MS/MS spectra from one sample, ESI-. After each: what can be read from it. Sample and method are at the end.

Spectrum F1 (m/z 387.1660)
peak 59.0137 I=1.000 (C2H3O2-); peak 141.0162 I=0.326; peak 55.9584 I=0.230; peak 276.0420 I=0.172
ID: Tentative composition C18H27O9-. A better scan would help confirm this. Estimated probability 0.90. The spectrum may be mixed. Eluted at 355 s. Energy setting: 30.

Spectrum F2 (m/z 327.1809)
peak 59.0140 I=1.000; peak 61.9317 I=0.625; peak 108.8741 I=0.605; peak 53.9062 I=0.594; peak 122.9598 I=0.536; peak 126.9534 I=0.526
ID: Tentative composition C17H27O6-. The spectrum may be mixed. Eluted at 355 s. Energy setting: 30.

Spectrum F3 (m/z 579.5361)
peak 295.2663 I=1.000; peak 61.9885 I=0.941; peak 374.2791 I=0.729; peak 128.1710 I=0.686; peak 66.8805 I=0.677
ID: Tentative composition C37H71O4-. A better scan would help confirm this. Some main peaks are unassigned, so the spectrum may be mixed. The spectrum may be mixed. Eluted at 355 s. Energy setting: 30.

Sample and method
Organism or sample type: Caenorhabditis elegans
Instrument: Thermo Orbitrap ID-X Tribrid
Preparation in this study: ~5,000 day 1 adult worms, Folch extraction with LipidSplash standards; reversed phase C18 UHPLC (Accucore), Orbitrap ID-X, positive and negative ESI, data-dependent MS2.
Genotype: wild type
Medium: NGM plates with OP50, 51 mM NaCl
Time: day 1 adult
Method: negative mode lipidomics, C18
Material: whole worms (day 1 adults)
Title: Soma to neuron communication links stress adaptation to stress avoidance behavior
